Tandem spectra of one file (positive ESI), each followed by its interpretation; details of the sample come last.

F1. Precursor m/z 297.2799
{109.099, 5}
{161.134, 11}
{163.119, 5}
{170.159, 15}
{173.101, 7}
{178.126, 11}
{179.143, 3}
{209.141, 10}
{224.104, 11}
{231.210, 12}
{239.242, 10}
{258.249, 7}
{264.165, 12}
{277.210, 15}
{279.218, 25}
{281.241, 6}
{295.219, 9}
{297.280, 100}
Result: Best ion formula, uncertain: C19H37O2+. A better scan would help confirm this. RT = 7.9 min

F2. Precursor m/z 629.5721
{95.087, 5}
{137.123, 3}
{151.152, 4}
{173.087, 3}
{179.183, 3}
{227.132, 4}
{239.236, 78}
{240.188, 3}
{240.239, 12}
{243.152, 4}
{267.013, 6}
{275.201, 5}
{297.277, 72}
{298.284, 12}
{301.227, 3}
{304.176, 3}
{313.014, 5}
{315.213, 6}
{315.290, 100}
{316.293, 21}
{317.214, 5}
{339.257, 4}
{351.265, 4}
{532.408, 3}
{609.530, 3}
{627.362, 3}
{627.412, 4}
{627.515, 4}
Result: Best ion formula, uncertain: C38H77O6+. Another ion of the same compound would help confirm this. Confidence 0.56. RT = 7.9 min

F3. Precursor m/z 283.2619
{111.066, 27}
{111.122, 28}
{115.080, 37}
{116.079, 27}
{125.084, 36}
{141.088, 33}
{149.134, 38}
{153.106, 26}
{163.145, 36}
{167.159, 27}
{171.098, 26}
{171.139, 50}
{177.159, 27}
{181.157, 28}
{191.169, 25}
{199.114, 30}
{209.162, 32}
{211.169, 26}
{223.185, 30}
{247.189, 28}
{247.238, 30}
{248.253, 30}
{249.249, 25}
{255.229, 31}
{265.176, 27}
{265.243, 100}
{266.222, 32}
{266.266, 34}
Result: Best ion formula, uncertain: C18H35O2+. Some main peaks are unassigned, so the spectrum may be mixed. RT = 7.9 min

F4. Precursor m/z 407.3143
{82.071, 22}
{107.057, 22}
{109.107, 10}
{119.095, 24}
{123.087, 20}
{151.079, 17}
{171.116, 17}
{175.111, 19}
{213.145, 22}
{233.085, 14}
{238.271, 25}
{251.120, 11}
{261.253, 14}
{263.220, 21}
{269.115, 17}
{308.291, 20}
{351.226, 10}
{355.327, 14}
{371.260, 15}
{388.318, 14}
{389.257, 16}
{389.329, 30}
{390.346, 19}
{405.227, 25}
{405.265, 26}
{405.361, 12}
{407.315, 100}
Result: Best ion formula, uncertain: C23H44NaO4+. Another ion of the same compound would help confirm this. Some main peaks are unassigned, so the spectrum may be mixed. RT = 7.9 min

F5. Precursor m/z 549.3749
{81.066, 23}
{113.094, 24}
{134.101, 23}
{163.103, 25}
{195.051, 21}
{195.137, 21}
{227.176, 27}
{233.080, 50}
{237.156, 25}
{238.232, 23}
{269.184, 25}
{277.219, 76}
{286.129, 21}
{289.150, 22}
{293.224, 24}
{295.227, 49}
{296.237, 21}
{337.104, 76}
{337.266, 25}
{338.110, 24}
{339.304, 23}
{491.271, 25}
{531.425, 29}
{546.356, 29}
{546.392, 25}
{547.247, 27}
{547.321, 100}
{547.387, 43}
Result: The ion is C30H54NaO7+. Another ion of the same compound would help confirm this. Some main peaks are unassigned, so the spectrum may be mixed. RT = 7.9 min

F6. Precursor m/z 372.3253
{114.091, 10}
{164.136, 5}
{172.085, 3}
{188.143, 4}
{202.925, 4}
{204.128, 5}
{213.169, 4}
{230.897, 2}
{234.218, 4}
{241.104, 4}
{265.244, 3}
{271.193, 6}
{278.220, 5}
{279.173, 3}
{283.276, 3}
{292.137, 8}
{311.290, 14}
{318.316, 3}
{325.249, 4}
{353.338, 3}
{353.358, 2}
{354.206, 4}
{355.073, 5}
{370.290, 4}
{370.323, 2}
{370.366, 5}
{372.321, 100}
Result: Best ion formula, uncertain: C23H43NNaO+. Another ion of the same compound would help confirm this. RT = 7.9 min

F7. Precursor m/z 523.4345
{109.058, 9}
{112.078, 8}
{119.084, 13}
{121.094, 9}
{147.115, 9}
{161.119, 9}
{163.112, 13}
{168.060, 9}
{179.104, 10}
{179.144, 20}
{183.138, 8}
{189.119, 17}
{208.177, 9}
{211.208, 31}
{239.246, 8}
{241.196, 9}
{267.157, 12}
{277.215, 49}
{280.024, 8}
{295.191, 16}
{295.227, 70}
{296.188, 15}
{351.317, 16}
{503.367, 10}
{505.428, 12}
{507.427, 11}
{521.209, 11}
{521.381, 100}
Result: Mass differences fit H2O to 505.428. No formula scored well. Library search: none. RT = 7.9 min

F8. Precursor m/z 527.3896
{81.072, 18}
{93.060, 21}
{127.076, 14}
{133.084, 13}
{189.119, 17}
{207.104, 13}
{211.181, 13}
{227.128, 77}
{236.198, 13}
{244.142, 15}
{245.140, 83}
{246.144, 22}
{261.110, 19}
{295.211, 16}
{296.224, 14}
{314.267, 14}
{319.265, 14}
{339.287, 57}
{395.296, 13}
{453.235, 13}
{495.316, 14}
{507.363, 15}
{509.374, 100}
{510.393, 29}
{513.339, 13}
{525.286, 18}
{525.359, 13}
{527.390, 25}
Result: The ion is C30H55O7+. A better scan would help confirm this. RT = 7.9 min

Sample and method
Organism: Homo sapiens
MS platform: maXis
Extract: 80% methanol
Clinical group: deceased
Method: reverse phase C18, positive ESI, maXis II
Material: skin swab
Treatment: decomposition of donor body outdoors
Data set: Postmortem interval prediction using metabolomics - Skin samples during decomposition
